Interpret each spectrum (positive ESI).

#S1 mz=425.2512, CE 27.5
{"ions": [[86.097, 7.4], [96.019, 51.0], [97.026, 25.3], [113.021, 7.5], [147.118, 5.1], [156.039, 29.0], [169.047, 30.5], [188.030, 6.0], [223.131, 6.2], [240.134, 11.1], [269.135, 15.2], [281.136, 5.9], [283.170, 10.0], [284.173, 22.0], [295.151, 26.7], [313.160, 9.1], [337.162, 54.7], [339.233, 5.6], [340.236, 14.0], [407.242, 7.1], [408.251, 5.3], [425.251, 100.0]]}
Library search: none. Formula: undetermined.

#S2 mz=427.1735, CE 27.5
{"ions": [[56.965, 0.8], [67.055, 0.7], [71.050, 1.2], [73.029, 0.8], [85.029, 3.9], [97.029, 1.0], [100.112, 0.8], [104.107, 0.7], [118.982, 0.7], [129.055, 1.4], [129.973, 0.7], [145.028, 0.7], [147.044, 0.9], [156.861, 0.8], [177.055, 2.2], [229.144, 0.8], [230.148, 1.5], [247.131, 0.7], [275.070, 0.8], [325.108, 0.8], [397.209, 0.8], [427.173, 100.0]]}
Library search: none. Formula: undetermined. By mass alone: 129.055 C6H9O3+, 104.107 C5H14NO+, 100.112 C6H14N+, 97.029 C5H5O2+, 85.029 C4H5O2+.

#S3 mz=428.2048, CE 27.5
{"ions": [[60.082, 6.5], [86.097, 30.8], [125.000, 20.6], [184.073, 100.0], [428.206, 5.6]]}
Probably LPC 9:1;O2, C17H34NO9P, as [M+H]+. (p = 0.76).
Assigned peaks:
  m/z 428.206 precursor
  m/z 184.073 C5H15NO4P+
  m/z 125.000 C2H6O4P+
  m/z 86.097 C5H12N+
  m/z 60.082 C3H10N+

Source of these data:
Organism listed for the study: Sagittaria trifolia
Instrument: Q Exactive
Dataset: Reference metabolome of Sagittaria trifolia, several tissues, redundant spectra removed
